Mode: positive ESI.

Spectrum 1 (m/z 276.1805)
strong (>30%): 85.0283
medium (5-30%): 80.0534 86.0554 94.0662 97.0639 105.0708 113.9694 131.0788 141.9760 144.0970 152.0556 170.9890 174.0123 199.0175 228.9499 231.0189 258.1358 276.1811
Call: Tentative composition C13H26NO5+. RT = 1.7 min

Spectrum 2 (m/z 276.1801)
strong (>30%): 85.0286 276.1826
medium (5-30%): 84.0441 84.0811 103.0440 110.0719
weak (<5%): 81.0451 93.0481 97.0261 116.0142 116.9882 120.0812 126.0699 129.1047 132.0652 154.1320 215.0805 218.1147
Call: Likely formula C13H25NO5 ([M+H]+, ion C13H26NO5+). This scan alone may not settle the call. RT = 2.3 min

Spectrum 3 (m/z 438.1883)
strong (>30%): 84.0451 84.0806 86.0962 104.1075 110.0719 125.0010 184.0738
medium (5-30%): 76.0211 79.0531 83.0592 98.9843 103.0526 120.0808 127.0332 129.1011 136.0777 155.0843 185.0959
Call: Tentatively the lipid LPC 10:3;O2 (C18H32NO9P, [M+H]+). RT = 2.4 min

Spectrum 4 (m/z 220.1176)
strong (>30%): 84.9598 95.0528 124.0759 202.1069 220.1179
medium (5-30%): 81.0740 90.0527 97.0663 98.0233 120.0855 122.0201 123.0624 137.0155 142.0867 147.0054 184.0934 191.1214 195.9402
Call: Mass differences fit H2O to 202.1069. Ion formula C9H18NO5+; adduct and structure open. Some main peaks are unassigned, so the spectrum may be mixed. RT = 1.5 min

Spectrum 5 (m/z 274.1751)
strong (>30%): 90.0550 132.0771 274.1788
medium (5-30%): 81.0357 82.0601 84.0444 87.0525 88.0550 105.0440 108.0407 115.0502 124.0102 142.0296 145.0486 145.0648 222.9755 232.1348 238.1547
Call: Mass differences fit 2 H2O to 238.1547. Tentative composition C12H24N3O4+. This scan alone may not settle the call. RT = 2.4 min

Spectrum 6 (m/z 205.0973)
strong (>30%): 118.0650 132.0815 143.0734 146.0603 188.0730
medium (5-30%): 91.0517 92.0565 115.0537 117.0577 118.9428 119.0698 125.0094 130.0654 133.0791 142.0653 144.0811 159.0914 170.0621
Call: Mass differences fit CH2O2 to 159.0914, C2H5NO2 to 130.0654. [M+H]+ of C11H12N2O2; best candidate, uncertain: Tryptophan, NC(Cc1c[nH]c2ccccc12)C(=O)O. Likely class: Indoles and derivatives. RT = 1.6 min.
Candidates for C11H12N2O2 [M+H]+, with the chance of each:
- Tryptophan, NC(Cc1c[nH]c2ccccc12)C(=O)O: 55%
- something else: 45%

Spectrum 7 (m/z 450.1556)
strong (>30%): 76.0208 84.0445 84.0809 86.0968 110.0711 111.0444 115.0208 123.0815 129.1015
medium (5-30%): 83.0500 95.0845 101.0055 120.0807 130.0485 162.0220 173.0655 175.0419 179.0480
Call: Likely formula C17H27N3O9S ([M+H]+, ion C17H28N3O9S+). RT = 2.4 min

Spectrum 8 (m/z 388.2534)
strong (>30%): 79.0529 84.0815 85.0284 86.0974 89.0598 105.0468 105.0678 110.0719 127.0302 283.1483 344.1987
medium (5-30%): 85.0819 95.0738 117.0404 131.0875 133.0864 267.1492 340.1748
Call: Tentative composition C16H38NO9+. This scan alone may not settle the call. RT = 2.5 min

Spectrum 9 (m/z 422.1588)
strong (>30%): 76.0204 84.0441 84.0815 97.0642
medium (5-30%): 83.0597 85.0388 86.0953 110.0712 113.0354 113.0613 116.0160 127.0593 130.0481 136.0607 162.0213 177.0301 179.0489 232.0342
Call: Likely formula C16H27N3O8S ([M+H]+, ion C16H28N3O8S+). RT = 2.3 min

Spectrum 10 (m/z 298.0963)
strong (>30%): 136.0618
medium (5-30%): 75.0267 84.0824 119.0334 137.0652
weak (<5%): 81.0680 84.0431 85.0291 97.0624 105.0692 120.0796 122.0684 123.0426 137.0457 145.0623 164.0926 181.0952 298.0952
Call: [M+H]+ of C11H15N5O3S; best candidate, uncertain: 5'-methylthioadenosine, CSCC1OC(n2cnc3c(N)ncnc32)C(O)C1O. RT = 2.3 min.
Candidates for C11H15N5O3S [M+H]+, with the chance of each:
- 5'-methylthioadenosine, CSCC1OC(n2cnc3c(N)ncnc32)C(O)C1O: 66%
- something else: 34%

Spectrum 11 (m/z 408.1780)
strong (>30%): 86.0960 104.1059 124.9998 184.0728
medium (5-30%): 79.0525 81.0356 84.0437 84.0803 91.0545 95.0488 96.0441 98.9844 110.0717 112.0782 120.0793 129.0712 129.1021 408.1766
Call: Tentative composition C17H31NO8P+. RT = 2.4 min

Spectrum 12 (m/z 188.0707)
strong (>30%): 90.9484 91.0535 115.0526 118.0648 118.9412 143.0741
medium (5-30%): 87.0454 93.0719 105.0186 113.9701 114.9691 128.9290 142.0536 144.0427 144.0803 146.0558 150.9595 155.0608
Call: Mass differences fit CO2 to 144.0803. Ion formula C11H10NO2+; adduct and structure open. Some main peaks are unassigned, so the spectrum may be mixed. RT = 1.8 min

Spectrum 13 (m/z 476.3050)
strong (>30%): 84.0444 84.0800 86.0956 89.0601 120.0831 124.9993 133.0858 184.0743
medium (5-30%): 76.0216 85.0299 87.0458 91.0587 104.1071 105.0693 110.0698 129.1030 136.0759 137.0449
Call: Small ions: 129.1030 C6H13N2O+, 89.0601 C4H9O2+, 86.0956 C5H12N+, 84.0800 C5H10N+, 84.0444 C4H6NO+. Often a marker: 89.0601 (polyethylene glycol unit), 84.0800 (lysine or pipecolate immonium), 84.0444 (glutamate or glutamine fragment); isomers are possible. Formula: undetermined. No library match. RT = 2.4 min

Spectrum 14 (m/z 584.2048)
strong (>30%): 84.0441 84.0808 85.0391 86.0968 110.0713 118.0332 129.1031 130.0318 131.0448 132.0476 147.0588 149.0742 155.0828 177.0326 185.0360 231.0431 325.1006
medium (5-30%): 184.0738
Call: Likely formula C21H37N5O10S2 ([M+H]+, ion C21H38N5O10S2+). This scan alone may not settle the call. RT = 2.3 min.
Candidates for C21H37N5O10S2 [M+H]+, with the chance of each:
- CC(C)(CO)C(O)C(=O)NCCC(=O)NCCSSCC(NC(=O)CCC(N)C(=O)O)C(=O)NCC(=O)O (in silico): 14%
- something else: 86%

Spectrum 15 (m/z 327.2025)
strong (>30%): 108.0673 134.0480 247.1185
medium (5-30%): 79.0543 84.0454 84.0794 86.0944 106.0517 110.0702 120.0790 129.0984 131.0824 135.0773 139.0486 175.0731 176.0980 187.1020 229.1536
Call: Small ions: 84.0454 C4H6NO+, 79.0543 C6H7+. Often a marker: 84.0454 (glutamate or glutamine fragment); isomers are possible. Formula: undetermined. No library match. RT = 2.4 min

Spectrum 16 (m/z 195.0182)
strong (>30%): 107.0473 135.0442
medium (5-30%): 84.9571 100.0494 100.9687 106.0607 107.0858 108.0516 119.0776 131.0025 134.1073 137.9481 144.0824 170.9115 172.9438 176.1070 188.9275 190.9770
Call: Mass differences fit CH2O2 + H2O to 131.0025. Small ions: 100.0494 C3H6N3O+. Formula: undetermined. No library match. RT = 1.4 min

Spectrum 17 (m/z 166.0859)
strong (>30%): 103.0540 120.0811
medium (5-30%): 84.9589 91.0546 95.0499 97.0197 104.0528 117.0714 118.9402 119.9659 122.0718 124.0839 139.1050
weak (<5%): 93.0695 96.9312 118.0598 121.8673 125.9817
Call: Mass differences fit CH2O2 to 120.0811. Likely Phenylalanine, NC(Cc1ccccc1)C(=O)O (C9H11NO2, [M+H]+). This scan alone may not settle the call. RT = 1.8 min.
Candidates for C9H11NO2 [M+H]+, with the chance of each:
- Phenylalanine, NC(Cc1ccccc1)C(=O)O: 78%
- something else: 22%

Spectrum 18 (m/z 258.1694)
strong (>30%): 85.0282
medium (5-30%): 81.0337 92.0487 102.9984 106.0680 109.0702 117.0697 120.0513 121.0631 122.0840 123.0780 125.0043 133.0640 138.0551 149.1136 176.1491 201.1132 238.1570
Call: Likely formula C13H23NO4 ([M+H]+, ion C13H24NO4+). RT = 2.5 min

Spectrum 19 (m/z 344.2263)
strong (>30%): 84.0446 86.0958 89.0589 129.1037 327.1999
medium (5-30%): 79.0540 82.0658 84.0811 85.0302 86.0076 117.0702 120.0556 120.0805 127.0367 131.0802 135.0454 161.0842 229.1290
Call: Mass differences fit NH3 to 327.1999. Tentative composition C14H34NO8+. This scan alone may not settle the call. RT = 2.4 min

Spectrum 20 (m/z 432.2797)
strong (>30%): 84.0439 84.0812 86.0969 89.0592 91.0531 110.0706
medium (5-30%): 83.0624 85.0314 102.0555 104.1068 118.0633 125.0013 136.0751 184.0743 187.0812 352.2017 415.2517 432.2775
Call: Mass differences fit NH3 to 415.2517. Small ions: 110.0706 C5H8N3+, 89.0592 C4H9O2+, 86.0969 C5H12N+, 84.0812 C5H10N+, 84.0439 C4H6NO+. Often a marker: 110.0706 (histidine immonium), 89.0592 (polyethylene glycol unit), 84.0812 (lysine or pipecolate immonium); isomers are possible. Formula: undetermined. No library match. RT = 2.4 min

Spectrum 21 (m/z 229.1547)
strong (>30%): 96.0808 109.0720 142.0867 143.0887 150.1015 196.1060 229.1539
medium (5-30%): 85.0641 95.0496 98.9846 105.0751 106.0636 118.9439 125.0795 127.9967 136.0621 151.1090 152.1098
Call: Ion formula C11H21N2O3+; adduct and structure open. This scan alone may not settle the call. Some main peaks are unassigned, so the spectrum may be mixed. RT = 2.3 min

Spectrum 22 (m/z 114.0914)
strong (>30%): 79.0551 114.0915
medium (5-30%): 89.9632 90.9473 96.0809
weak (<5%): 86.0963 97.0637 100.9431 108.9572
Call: Mass differences fit H2O to 96.0809, CO to 86.0963, H2O + NH3 to 79.0551. Likely formula C6H11NO ([M+H]+, ion C6H12NO+). RT = 2.3 min.
Candidates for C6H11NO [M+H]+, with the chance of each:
- Cyclohexanone oxime, ON=C1CCCCC1: 17%
- something else: 83%

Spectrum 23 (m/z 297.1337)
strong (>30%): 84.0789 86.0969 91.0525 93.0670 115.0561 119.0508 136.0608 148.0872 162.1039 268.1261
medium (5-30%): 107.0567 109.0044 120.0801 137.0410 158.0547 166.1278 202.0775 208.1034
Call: Small ions: 120.0801 C8H10N+, 86.0969 C5H12N+. Often a marker: 120.0801 (phenylalanine immonium), 86.0969 (leucine or isoleucine immonium); isomers are possible. Formula: undetermined. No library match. RT = 2.4 min

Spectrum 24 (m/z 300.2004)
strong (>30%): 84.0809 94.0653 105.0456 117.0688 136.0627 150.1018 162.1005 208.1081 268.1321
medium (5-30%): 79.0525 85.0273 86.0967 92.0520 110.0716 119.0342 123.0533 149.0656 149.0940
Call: Tentative composition C13H26N5O3+. The call may need more than this one scan. RT = 2.4 min

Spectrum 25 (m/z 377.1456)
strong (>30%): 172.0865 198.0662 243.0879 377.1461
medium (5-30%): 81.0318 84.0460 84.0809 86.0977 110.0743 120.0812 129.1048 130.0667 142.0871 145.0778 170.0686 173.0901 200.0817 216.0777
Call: Likely Riboflavin, Cc1cc2nc3c(=O)[nH]c(=O)nc-3n(CC(O)C(O)C(O)CO)c2cc1C (C17H20N4O6, [M+H]+). RT = 2.4 min.
Candidates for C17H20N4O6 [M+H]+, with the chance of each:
- Riboflavin, Cc1cc2nc3c(=O)[nH]c(=O)nc-3n(CC(O)C(O)C(O)CO)c2cc1C: 80%
- Cc1cc2nc(-c3nnco3)c(=O)n(CC(O)C(O)C(O)CO)c2cc1C: 7%
- Cc1cc2nc3[nH]c(=O)n(CC(O)C(O)C(O)CO)c(=O)c3nc2cc1C: 5%
- something else: 8%

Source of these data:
Mass spectrometer: maXis
Run type: pooled QC
Title: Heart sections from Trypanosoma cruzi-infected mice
